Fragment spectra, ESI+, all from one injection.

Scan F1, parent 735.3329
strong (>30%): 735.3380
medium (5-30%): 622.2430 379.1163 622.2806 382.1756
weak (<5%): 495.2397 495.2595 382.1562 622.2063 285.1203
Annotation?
Formula candidates: C39H52NaO12+ (100% of fragment height). Eluted at 16.6 min.

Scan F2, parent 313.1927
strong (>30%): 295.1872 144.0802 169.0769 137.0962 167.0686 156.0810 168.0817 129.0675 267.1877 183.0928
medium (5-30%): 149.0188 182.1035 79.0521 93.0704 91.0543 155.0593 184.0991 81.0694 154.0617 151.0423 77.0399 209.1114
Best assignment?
Losses from the precursor: CH2O2 to 267.1877. Low-mass fragments fit 156.0810 C11H10N+, 93.0704 C7H9+, 91.0543 C7H7+, 77.0399 C6H5+. Often a marker: 91.0543 (benzyl or tropylium); isomers are possible. Eluted at 16.3 min.

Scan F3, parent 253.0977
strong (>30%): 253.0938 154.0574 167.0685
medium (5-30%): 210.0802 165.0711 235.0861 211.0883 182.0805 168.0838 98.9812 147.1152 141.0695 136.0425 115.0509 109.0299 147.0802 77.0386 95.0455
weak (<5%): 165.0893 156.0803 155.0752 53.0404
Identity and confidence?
Losses from the precursor: C2H2O to 211.0883. Low-mass fragments fit 77.0386 C6H5+. Eluted at 16.2 min.

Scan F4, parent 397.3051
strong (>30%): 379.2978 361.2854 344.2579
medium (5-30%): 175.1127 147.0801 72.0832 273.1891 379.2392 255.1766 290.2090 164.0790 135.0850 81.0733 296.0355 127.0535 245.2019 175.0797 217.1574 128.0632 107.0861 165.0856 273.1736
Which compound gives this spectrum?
Likely formula C22H40N2O4 ([M+H]+, ion C22H41N2O4+). (p = 0.83). Eluted at 16.1 min.
Ranked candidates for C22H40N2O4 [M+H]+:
CCCCCC(O)C=CC1C(O)CC(=O)C1CCCCC(=O)NCCCCN (in silico), p=0.13
other, p=0.87
Fragment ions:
m/z 379.2978 C22H39N2O3+ (loss of H2O)
m/z 361.2854 C22H37N2O2+ (loss of 2 H2O)
m/z 344.2579 C22H34NO2+ (loss of 2 H2O + NH3)
m/z 175.1127 C12H15O+
m/z 147.0801 C10H11O+
m/z 127.0535 C10H7+
m/z 107.0861 C8H11+

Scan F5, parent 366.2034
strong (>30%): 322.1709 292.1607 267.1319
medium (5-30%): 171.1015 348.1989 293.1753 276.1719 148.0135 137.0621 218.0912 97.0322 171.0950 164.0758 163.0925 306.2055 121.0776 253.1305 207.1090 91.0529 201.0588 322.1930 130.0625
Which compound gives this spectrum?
No confident match or formula. Eluted at 16.2 min.

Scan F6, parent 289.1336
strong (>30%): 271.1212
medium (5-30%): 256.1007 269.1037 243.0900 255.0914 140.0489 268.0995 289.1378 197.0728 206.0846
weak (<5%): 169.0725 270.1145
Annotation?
Formula candidates: C11H21N4O3S+ (81% of fragment height). Eluted at 16.5 min.

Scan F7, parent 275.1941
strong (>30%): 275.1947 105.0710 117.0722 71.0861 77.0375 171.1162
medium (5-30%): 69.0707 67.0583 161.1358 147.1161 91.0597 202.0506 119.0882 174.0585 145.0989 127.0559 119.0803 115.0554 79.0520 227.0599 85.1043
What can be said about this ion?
Low-mass fragments fit 71.0861 C5H11+, 69.0707 C5H9+. Eluted at 16.2 min.

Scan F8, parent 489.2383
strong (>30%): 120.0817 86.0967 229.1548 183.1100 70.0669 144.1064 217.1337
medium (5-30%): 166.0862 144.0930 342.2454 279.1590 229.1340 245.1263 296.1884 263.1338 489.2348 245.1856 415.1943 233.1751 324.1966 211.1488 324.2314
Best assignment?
Low-mass fragments fit 120.0817 C8H10N+, 86.0967 C5H12N+. Often a marker: 120.0817 (phenylalanine immonium), 86.0967 (leucine or isoleucine immonium); isomers are possible. Eluted at 16.1 min.

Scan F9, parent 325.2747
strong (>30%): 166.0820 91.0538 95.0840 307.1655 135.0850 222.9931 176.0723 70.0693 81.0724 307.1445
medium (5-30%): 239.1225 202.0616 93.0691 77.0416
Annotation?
Ion formula probably C20H37O3+. This spectrum alone may not be enough to confirm it. Eluted at 16.4 min.

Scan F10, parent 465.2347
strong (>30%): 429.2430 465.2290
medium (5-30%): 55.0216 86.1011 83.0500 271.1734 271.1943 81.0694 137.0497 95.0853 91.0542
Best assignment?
Low-mass fragments fit 95.0853 C7H11+, 91.0542 C7H7+, 83.0500 C5H7O+. Eluted at 16.3 min.

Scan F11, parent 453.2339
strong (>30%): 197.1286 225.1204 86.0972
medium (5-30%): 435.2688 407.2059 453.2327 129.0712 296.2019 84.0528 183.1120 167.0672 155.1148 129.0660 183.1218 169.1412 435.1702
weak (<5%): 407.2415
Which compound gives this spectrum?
Ion formula probably C21H33N4O7+. (p = 0.67). Eluted at 16.3 min.
Fragment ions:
m/z 453.2327 C21H33N4O7+ (precursor)
m/z 407.2059 C20H29N3O6+•
m/z 296.2019 C20H26NO+
m/z 225.1204 C6H17N4O5+
m/z 197.1286 C10H17N2O2+
m/z 183.1120 C9H15N2O2+
m/z 167.0672 C4H11N2O5+
m/z 129.0712 C10H9+
m/z 129.0660 C5H9N2O2+
m/z 86.0972 C5H12N+

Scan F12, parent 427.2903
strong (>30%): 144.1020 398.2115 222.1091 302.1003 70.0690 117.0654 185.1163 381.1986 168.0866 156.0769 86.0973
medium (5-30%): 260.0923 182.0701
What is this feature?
Low-mass fragments fit 117.0654 C4H9N2O2+, 86.0973 C5H12N+. Often a marker: 86.0973 (leucine or isoleucine immonium); isomers are possible. Eluted at 16.5 min.

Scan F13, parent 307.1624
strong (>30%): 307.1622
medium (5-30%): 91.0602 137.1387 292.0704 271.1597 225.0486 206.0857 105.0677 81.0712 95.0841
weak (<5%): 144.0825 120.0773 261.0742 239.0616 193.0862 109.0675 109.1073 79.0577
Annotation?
Ion formula C14H24N2NaO4+; adduct and structure open. Another ion of the same compound would help confirm this. Eluted at 16.5 min.

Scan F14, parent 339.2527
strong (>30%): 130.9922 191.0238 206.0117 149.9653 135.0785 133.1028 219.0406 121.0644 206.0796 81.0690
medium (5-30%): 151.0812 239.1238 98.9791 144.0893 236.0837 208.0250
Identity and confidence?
Ion formula probably C20H35O4+. Another ion of the same compound would help confirm this. Eluted at 16.3 min.

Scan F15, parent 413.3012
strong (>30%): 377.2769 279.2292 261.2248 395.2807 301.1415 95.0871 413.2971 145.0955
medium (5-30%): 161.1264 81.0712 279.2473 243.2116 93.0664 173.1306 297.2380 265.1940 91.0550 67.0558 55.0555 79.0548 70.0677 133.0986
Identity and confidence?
Low-mass fragments fit 91.0550 C7H7+, 81.0712 C6H9+, 79.0548 C6H7+, 55.0555 C4H7+. Often a marker: 91.0550 (benzyl or tropylium); isomers are possible. Eluted at 16.4 min.

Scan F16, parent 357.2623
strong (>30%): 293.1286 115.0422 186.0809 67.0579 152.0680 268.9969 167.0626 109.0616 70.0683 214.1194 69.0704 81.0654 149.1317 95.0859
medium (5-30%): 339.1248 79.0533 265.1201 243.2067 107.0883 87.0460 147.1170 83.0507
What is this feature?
Likely formula C20H36O5 ([M+H]+, ion C20H37O5+). Much of the strong signal is not assigned to this ion. Eluted at 16.3 min.

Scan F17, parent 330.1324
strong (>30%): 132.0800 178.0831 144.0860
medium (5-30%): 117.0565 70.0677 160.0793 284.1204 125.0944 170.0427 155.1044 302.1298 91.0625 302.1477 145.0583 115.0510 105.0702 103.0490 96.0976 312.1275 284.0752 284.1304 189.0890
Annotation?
Ion formula probably C18H20NO5+. (p = 0.55). Eluted at 16.6 min.
Fragment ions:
m/z 284.1304 C17H18NO3+ (loss of CH2O2)
m/z 132.0800 C9H10N+
m/z 117.0565 C8H7N+•
m/z 105.0702 C8H9+

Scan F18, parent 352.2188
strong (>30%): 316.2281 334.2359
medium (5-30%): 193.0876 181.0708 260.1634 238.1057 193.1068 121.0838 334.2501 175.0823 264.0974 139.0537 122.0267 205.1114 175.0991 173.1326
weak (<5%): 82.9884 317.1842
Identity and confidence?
Ion formula probably C20H31O5+. The selected precursor is its M+1 isotope peak. Eluted at 16.5 min.

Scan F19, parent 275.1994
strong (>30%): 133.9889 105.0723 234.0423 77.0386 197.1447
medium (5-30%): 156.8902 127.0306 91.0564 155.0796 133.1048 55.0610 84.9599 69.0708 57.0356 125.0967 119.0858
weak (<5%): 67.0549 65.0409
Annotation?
Low-mass fragments fit 119.0858 C9H11+, 77.0386 C6H5+, 69.0708 C5H9+. Eluted at 16.4 min.

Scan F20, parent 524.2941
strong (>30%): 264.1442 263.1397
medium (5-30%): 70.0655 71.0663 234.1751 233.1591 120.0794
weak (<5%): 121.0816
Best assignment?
Ion formula C29H39N4O5+; adduct and structure open. The selected precursor is its M+1 isotope peak. (p = 0.95). Eluted at 16.6 min.

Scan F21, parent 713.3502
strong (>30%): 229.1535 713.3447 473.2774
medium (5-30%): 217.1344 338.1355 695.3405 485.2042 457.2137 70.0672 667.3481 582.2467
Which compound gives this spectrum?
Formula candidates: C42H51FN2O5P+ (89% of fragment height). The first would be C42H50FN2O5P as [M+H]+. If C42H51FN2O5P+: fragments: 695.3405 C42H49FN2O4P+, 667.3481 C41H49FN2O3P+, 338.1355 C24H17FN+. Losses from the precursor: H2O to 695.3405. Eluted at 16.5 min.

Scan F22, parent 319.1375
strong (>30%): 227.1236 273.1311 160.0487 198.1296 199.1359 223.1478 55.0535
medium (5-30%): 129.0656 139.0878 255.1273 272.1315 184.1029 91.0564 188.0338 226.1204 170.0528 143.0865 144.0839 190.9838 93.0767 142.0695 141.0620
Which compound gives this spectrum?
Low-mass fragments fit 143.0865 C11H11+, 139.0878 C7H11N2O+, 129.0656 C5H9N2O2+, 55.0535 C4H7+. Eluted at 16.4 min.

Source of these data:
Source given for the study: vinegar
MS platform: Agilent 5977B,  TripleTOF5600
Material: commercial vinegar
Data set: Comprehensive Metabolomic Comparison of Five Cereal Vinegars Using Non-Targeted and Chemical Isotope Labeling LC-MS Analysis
